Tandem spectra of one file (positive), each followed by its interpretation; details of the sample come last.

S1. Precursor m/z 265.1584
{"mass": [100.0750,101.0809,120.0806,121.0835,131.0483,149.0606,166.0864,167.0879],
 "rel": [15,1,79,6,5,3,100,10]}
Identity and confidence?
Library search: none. No confident formula. Elutes at 74 s.

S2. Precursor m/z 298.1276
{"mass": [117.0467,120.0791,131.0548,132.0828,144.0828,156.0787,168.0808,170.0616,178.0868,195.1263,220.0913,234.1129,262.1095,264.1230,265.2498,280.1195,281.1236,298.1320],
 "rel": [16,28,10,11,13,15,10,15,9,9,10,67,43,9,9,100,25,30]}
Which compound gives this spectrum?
The ion is C14H20NO6+. This scan alone may not settle the call. Elutes at 93 s.

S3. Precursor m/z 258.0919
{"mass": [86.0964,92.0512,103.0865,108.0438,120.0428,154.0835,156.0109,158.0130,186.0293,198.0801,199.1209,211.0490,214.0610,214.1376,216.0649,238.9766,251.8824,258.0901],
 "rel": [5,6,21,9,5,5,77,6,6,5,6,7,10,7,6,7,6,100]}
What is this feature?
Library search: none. No confident formula. Low-mass fragments fit 103.0865 C4H11N2O+, 86.0964 C5H12N+. Elutes at 115 s.

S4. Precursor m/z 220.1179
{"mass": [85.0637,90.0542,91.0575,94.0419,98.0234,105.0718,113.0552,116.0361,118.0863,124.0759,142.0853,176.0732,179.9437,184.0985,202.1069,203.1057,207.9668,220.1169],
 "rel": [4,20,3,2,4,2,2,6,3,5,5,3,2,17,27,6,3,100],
 "annotation": ["C5H9O+","C3H8NO2+","","","C4H4NO2+","","","","C5H12NO2+","C7H10NO+","C7H12NO2+","","","","C9H16NO4+","","","precursor"]}
What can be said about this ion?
[M+H]+ of C9H17NO5, probably pantothenic acid, CC(C)(CO)C(O)C(=O)NCCC(=O)O. Likely class: Organooxygen compounds. This scan alone may not settle the call. Elutes at 120 s.
Candidates for C9H17NO5 [M+H]+, with the chance of each: pantothenic acid, CC(C)(CO)C(O)C(=O)NCCC(=O)O: 0.86 | none of these: 0.14

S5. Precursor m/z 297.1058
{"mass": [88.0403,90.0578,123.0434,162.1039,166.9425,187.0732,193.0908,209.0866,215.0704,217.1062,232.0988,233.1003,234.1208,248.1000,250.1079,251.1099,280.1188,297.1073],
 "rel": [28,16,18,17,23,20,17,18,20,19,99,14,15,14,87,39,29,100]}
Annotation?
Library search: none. No confident formula. Elutes at 77 s.

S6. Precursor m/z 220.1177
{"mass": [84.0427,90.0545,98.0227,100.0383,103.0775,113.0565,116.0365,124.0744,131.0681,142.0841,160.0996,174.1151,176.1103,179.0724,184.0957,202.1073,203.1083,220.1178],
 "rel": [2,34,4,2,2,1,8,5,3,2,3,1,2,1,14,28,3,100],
 "annotation": ["","C3H8NO2+","C4H4NO2+","C4H6NO2+","","","","","","","","","","","C9H14NO3+","C9H16NO4+","","precursor"]}
Best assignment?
[M+H]+ of C9H17NO5, probably pantothenic acid, CC(C)(CO)C(O)C(=O)NCCC(=O)O. This scan alone may not settle the call. Elutes at 121 s.
Candidates for C9H17NO5 [M+H]+, with the chance of each: pantothenic acid, CC(C)(CO)C(O)C(=O)NCCC(=O)O: 0.87 | none of these: 0.13

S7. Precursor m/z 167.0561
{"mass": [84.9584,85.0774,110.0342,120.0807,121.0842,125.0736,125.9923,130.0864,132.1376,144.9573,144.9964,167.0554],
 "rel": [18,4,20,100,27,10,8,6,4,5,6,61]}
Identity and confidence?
Tentative composition C6H7N4O2+. The call may need more than this one scan. Much of the strong signal is not assigned to this ion. Elutes at 92 s.

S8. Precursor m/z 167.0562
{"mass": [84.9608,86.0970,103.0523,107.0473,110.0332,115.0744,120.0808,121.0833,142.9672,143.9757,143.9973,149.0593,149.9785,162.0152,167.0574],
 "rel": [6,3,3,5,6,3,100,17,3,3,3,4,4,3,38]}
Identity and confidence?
Tentative composition C6H7N4O2+. The call may need more than this one scan. Much of the strong signal is not assigned to this ion. Elutes at 87 s.

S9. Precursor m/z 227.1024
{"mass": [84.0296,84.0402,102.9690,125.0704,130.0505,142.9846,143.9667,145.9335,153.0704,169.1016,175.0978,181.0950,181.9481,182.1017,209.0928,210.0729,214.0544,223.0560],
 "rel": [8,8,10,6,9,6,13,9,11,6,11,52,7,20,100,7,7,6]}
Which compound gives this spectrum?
The ion is C10H15N2O4+. This scan alone may not settle the call. Elutes at 118 s.

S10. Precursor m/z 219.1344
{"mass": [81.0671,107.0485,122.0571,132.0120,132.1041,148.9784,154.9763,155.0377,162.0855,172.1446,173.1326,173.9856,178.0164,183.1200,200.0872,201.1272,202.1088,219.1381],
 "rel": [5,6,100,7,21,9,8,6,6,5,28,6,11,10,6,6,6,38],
 "annotation": ["","C7H7O+","","","","","","","","","","","","","","","",""]}
Which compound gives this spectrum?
Ion C9H19N2O4+, likely [M+H]+ of C9H18N2O4; structure open. Likely class: Carboxylic acids and derivatives. This scan alone may not settle the call. Elutes at 75 s.
Candidates for C9H18N2O4 [M+H]+, with the chance of each: Serylleucine, CC(C)CC(NC(=O)C(N)CO)C(=O)O: 0.14 | none of these: 0.86

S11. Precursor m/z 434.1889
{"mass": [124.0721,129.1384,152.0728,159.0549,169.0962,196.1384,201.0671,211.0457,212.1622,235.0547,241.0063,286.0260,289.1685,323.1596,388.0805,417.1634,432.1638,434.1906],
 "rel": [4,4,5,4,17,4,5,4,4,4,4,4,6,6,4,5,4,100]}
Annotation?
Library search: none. No confident formula. Low-mass fragments fit 129.1384 C7H17N2+. Elutes at 122 s.

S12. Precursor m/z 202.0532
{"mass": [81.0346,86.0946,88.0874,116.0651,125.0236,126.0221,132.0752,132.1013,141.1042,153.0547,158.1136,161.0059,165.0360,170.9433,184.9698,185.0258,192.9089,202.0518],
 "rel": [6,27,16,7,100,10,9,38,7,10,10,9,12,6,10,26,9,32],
 "annotation": ["","","","","C6H5O3+","C2H8NO3S+","","","","C8H9O3+","","","","","","C8H9O3S+","","precursor"]}
Annotation?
Tentative composition C8H12NO3S+. Elutes at 87 s.

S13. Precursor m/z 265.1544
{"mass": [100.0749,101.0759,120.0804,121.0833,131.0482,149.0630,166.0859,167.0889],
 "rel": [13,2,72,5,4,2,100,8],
 "annotation": ["C5H10NO+","","C8H10N+","","C9H7O+","","C9H12NO2+",""]}
Which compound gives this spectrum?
[M+H]+ of C14H20N2O3; a weak lead is 2-(5-aminopentanoylamino)-3-phenylpropanoic acid, NCCCCC(=O)NC(Cc1ccccc1)C(=O)O or something close to it. Elutes at 76 s.
Candidates for C14H20N2O3 [M+H]+, with the chance of each: 2-(5-aminopentanoylamino)-3-phenylpropanoic acid, NCCCCC(=O)NC(Cc1ccccc1)C(=O)O: 0.24 | 2-(4-aminopentanoylamino)-3-phenylpropanoic acid, CC(N)CCC(=O)NC(Cc1ccccc1)C(=O)O: 0.11 | 2-[(4-amino-2-methylbutanoyl)amino]-3-phenylpropanoic acid, CC(CCN)C(=O)NC(Cc1ccccc1)C(=O)O: 0.04 | none of these: 0.61

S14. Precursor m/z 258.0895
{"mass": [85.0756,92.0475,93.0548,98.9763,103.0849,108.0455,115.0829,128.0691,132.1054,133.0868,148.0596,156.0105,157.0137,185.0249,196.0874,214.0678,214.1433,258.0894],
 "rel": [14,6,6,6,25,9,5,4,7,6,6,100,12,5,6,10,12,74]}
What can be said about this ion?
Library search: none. No confident formula. Low-mass fragments fit 93.0548 C3H9O3+, 85.0756 C4H9N2+. Elutes at 117 s.

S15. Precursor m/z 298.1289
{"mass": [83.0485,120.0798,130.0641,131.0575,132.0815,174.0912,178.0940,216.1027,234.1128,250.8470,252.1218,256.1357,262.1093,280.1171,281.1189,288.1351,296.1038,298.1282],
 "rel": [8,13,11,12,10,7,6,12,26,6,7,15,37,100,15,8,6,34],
 "annotation": ["C5H7O+","C8H10N+","C9H8N+","","","C11H12NO+","","","C13H16NO3+","","C13H18NO4+","","","C14H18NO5+","","","","precursor"]}
Which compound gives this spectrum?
Tentative composition C14H20NO6+. Elutes at 96 s.

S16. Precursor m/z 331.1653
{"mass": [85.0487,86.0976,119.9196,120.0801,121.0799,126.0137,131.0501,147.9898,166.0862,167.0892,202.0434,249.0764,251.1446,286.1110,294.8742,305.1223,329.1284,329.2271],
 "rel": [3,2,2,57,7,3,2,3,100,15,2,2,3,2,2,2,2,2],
 "annotation": ["","","","C8H10N+ phenylalanine immonium","","","","","C9H12NO2+","","","","","","","","",""]}
Annotation?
[2M+H]+ of C9H11NO2, probably Phenylalanine, NC(Cc1ccccc1)C(=O)O. Another ion of the same compound would help confirm this. Elutes at 78 s.

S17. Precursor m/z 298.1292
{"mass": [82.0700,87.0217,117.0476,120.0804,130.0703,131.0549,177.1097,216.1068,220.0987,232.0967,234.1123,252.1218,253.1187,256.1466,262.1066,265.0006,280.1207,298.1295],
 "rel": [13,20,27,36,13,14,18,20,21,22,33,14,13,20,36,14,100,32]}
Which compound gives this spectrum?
Tentative composition C14H20NO6+. Elutes at 92 s.

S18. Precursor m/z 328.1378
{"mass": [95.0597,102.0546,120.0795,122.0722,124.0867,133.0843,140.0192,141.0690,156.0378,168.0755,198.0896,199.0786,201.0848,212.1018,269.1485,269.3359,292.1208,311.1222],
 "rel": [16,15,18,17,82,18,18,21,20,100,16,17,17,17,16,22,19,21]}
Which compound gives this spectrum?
Tentative composition C15H22NO7+. This scan alone may not settle the call. Elutes at 84 s.

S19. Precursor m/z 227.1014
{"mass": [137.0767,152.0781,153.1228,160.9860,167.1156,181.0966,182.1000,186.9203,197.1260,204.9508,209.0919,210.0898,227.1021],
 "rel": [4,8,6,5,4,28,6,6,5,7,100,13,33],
 "annotation": ["","","","","","C9H13N2O2+","","","","","C10H13N2O3+","","precursor"]}
Identity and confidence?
[M+H]+ of C10H14N2O4; a weak lead is Cyclo(Pro-Glu), O=C(O)CCC1NC(=O)C2CCCN2C1=O or something close to it. Likely class: Carboxylic acids and derivatives. Elutes at 116 s.
Candidates for C10H14N2O4 [M+H]+, with the chance of each: Cyclo(Pro-Glu), O=C(O)CCC1NC(=O)C2CCCN2C1=O: 0.60 | PyroGlu-Pro, O=C1CCC(C(=O)N2CCCC2C(=O)O)N1: 0.03 | none of these: 0.37

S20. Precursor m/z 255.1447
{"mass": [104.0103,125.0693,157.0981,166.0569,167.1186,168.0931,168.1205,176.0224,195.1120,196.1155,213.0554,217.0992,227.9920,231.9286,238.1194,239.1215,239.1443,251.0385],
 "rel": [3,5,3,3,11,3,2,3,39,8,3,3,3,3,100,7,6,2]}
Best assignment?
Tentative composition C11H19N4O3+. This scan alone may not settle the call. Elutes at 124 s.

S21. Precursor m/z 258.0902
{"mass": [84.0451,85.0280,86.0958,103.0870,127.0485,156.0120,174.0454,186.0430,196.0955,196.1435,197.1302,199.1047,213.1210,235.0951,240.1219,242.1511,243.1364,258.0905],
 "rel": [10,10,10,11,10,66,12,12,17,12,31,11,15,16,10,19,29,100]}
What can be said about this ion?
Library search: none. No confident formula. Low-mass fragments fit 103.0870 C4H11N2O+, 86.0958 C5H12N+, 85.0280 C4H5O2+. Elutes at 100 s.

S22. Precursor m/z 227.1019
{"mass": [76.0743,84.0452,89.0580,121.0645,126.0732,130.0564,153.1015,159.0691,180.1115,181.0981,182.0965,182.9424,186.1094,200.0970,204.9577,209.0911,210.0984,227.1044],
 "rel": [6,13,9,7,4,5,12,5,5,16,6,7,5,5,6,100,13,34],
 "annotation": ["","C4H6NO+","","C8H9O+","","","C8H13N2O+","","","","","","","","","C10H13N2O3+","C10H14N2O3+•","precursor"]}
What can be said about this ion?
Tentative composition C10H15N2O4+. Elutes at 116 s.
Candidates for C10H14N2O4 [M+H]+, with the chance of each: Cyclo(Pro-Glu), O=C(O)CCC1NC(=O)C2CCCN2C1=O: 0.10 | none of these: 0.90

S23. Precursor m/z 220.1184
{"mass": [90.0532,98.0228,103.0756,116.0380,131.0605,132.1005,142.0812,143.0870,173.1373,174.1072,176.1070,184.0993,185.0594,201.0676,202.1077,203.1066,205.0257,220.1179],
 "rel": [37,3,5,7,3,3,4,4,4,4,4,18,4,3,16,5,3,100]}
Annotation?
The ion is C9H18NO5+. This scan alone may not settle the call. Elutes at 119 s.

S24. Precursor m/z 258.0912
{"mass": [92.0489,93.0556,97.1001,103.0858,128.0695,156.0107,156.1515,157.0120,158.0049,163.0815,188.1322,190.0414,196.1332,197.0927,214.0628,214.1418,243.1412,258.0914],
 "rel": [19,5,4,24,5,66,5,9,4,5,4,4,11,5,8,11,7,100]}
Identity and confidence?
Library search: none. No confident formula. Low-mass fragments fit 103.0858 C4H11N2O+, 92.0489 C6H6N+. Elutes at 115 s.

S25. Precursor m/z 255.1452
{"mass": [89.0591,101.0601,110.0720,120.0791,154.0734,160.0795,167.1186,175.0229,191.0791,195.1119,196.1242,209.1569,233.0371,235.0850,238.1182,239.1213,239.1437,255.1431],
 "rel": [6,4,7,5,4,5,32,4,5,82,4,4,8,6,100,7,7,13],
 "annotation": ["","C5H9O2+","","","","","","","","C10H15N2O2+","","","","","C11H16N3O3+","","","precursor"]}
What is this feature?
Tentative composition C11H19N4O3+. This scan alone may not settle the call. Elutes at 123 s.

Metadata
Species: Homo sapiens
Instrument: maXis impact HD
Sample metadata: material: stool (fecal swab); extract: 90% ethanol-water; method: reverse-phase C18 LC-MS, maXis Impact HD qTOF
Title: American Gut Phase 1 - Metabolomics
